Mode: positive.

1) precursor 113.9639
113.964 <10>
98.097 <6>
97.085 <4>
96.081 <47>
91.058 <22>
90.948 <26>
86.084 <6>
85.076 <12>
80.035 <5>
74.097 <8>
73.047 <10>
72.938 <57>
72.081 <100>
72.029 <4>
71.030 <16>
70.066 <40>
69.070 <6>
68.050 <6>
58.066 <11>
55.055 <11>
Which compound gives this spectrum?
Reads as iron adduct ion (FeC2H4NO+). A better scan would help confirm this. It comes off at 2.5 min.

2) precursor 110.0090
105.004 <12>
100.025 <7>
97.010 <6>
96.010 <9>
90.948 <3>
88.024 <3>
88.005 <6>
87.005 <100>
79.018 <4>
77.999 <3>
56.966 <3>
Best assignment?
Reads as magnesium adduct ion (MgC3H4NO2+). It comes off at 2.5 min.

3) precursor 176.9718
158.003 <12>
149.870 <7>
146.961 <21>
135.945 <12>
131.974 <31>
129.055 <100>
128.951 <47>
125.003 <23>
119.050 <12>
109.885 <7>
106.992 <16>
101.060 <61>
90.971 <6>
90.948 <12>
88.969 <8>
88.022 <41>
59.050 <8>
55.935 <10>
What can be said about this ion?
Reads as iron adduct ion (FeC3H7NO4+). It comes off at 2.7 min.

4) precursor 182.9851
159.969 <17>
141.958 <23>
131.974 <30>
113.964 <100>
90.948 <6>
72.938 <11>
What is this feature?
Reads as inorganic or metal-containing ion. It comes off at 2.3 min.

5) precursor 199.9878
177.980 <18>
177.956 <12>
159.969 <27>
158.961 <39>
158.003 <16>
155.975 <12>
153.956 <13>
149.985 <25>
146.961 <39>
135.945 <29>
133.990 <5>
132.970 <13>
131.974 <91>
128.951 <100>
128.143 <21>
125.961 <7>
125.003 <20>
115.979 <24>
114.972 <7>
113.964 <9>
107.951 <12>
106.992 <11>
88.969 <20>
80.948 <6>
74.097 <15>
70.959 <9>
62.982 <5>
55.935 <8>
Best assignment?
Reads as inorganic or metal-containing ion. It comes off at 2.5 min.

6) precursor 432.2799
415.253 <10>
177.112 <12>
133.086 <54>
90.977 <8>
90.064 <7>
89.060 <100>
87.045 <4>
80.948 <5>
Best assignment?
[M+NH4]+ of C18H38O10, probably Nonaethylene glycol, OCCOCCOCCOCCOCCOCCOCCOCCOCCO. Likely class: Organooxygen compounds. It comes off at 2.5 min.
Assigned peaks: m/z 87.045 C4H7O2+; m/z 89.060 C4H9O2+ (*CCOCCO); m/z 133.086 C6H13O3+ (*CCOCCOCCO); m/z 177.112 C8H17O4+ (*CCOCCOCCOCCO); m/z 415.253 C18H39O10+ loss of NH3
Candidates for C18H38O10 [M+NH4]+, with the chance of each: Nonaethylene glycol, OCCOCCOCCOCCOCCOCCOCCOCCOCCO, p=86%; none of these, p=14%

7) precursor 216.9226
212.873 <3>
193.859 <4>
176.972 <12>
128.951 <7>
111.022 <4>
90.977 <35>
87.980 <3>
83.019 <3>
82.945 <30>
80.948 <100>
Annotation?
Reads as salt cluster ion (C2O2ClF3Na3+). It comes off at 2.3 min.

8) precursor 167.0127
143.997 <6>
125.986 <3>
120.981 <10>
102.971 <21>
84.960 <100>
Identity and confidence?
Reads as calcium adduct ion (CaC5H7N2O2+). It comes off at 2.6 min.

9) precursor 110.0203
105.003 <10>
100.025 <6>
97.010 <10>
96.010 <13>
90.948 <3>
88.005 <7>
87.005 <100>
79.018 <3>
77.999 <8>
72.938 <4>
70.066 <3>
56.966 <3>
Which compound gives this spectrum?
Reads as magnesium adduct ion (MgC2H4N3O+). It comes off at 2.6 min.

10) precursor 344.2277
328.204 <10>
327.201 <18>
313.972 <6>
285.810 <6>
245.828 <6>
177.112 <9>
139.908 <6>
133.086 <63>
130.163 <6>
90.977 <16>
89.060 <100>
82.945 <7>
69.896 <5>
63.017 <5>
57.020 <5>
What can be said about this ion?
[M+NH4]+ of C14H30O8; best candidate, uncertain: heptaethylene glycol, OCCOCCOCCOCCOCCOCCOCCO. Likely class: Organooxygen compounds. A better scan would help confirm this. It comes off at 2.2 min.
Assigned peaks: m/z 89.060 C4H9O2+; m/z 133.086 C6H13O3+; m/z 177.112 C8H17O4+; m/z 327.201 C14H31O8+ loss of NH3
Candidates for C14H30O8 [M+NH4]+, with the chance of each: heptaethylene glycol, OCCOCCOCCOCCOCCOCCOCCO, p=62%; none of these, p=38%

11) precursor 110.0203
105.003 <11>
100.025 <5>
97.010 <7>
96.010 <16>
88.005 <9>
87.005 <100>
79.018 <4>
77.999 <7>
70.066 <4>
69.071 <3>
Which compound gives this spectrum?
Reads as magnesium adduct ion (MgC2H4N3O+). It comes off at 2.2 min.

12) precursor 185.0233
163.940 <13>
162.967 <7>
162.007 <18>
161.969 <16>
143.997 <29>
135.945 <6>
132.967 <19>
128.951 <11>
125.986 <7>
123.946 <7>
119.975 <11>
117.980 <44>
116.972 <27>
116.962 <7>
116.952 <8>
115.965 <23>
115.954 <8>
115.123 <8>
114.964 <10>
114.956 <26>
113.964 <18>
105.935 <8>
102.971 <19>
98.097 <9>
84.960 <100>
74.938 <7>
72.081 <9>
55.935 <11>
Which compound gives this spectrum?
Reads as inorganic or metal-containing ion. It comes off at 2.3 min.

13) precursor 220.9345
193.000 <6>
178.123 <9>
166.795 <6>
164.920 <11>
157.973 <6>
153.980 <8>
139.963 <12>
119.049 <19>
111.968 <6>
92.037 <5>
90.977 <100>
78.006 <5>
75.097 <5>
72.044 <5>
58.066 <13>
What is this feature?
Reads as inorganic or metal-containing ion. It comes off at 2.4 min.

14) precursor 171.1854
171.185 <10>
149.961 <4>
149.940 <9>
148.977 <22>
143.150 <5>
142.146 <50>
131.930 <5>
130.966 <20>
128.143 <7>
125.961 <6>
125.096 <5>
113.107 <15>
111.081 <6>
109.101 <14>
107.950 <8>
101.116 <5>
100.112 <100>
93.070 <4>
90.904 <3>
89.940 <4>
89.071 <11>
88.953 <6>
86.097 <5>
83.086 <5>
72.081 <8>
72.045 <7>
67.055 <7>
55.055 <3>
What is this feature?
Likely formula C10H22N2 ([M+H]+, ion C10H23N2+). It comes off at 2.4 min.
Assigned peaks: m/z 67.055 C5H7+; m/z 72.081 C4H10N+ loss of C6H13N; m/z 83.086 C6H11+ loss of C4H12N2; m/z 86.097 C5H12N+ loss of C5H11N; m/z 93.070 C7H9+ loss of C3H14N2; m/z 100.112 C6H14N+ loss of C4H9N; m/z 113.107 C6H13N2+ loss of C4H10; m/z 128.143 C8H18N+ loss of C2H5N; m/z 171.185 C10H23N2+ (precursor)
Candidates for C10H22N2 [M+H]+, with the chance of each: N,N,N',N'-tetraethylethene-1,2-diamine, CCN(C=CN(CC)CC)CC, p=17%; none of these, p=83%

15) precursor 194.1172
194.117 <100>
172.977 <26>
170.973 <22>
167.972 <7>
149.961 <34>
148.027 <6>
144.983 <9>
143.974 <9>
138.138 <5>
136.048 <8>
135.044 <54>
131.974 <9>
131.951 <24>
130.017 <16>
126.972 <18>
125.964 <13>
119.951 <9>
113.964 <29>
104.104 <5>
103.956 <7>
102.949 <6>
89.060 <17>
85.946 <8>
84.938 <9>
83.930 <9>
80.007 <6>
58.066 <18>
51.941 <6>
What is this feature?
The ion is C11H16NO2+. A better scan would help confirm this. It comes off at 2.6 min.

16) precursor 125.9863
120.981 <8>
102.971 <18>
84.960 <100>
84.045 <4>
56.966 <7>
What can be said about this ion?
Reads as calcium adduct ion (CaC3H4NO2+). It comes off at 2.6 min.

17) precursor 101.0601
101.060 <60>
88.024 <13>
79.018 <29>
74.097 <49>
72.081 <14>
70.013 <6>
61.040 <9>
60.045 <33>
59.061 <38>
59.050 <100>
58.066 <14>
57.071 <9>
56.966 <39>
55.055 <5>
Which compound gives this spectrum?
The ion is C5H9O2+. Possibly formed in the source. Much of the strong signal is not assigned to this ion. It comes off at 2.7 min.

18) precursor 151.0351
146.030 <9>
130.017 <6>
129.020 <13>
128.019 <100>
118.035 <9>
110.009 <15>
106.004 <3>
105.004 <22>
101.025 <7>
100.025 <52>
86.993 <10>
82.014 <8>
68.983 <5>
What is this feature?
Reads as magnesium adduct ion (MgC5H7N2O2+). It comes off at 2.7 min.

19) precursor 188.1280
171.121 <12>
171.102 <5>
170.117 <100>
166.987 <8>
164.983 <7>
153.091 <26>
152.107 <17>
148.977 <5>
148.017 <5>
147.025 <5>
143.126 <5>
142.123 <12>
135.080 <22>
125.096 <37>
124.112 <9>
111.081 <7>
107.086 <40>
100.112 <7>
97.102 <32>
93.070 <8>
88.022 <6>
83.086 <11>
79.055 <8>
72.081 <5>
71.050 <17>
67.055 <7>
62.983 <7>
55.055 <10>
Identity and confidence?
[M+H]+ of C9H17NO3; best candidate, uncertain: 9-amino-9-oxononanoic acid, NC(=O)CCCCCCCC(=O)O. Likely class: Fatty Acyls. It comes off at 2.5 min.
Assigned peaks: m/z 55.055 C4H7+; m/z 67.055 C5H7+; m/z 71.050 C4H7O+; m/z 72.081 C4H10N+; m/z 79.055 C6H7+; m/z 83.086 C6H11+; m/z 93.070 C7H9+ loss of C2H9NO3; m/z 97.102 C7H13+ loss of C2H5NO3; m/z 100.112 C6H14N+ loss of C3H4O3; m/z 107.086 C8H11+ loss of CH7NO3; m/z 111.081 C7H11O+ loss of C2H7NO2; m/z 124.112 C8H14N+ loss of CH2O2 + H2O; m/z 125.096 C8H13O+ loss of CH5NO2; m/z 135.080 C9H11O+ loss of 2 H2O + NH3; m/z 142.123 C8H16NO+ loss of CH2O2; m/z 152.107 C9H14NO+ loss of 2 H2O; m/z 153.091 C9H13O2+ loss of H2O + NH3; m/z 170.117 C9H16NO2+ loss of H2O; m/z 171.102 C9H15O3+ loss of NH3
Candidates for C9H17NO3 [M+H]+, with the chance of each: 9-amino-9-oxononanoic acid, NC(=O)CCCCCCCC(=O)O, p=50%; 8-amino-7-oxononanoic acid, CC(N)C(=O)CCCCCC(=O)O, p=7%; 8-amino-2-methyl-8-oxooctanoic acid, CC(CCCCCC(N)=O)C(=O)O, p=5%; none of these, p=38%

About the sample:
Species: Homo sapiens
Mass spectrometer: Q Exactive
Material: blood plasma
Study: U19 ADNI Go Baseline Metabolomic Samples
Tags: plasma
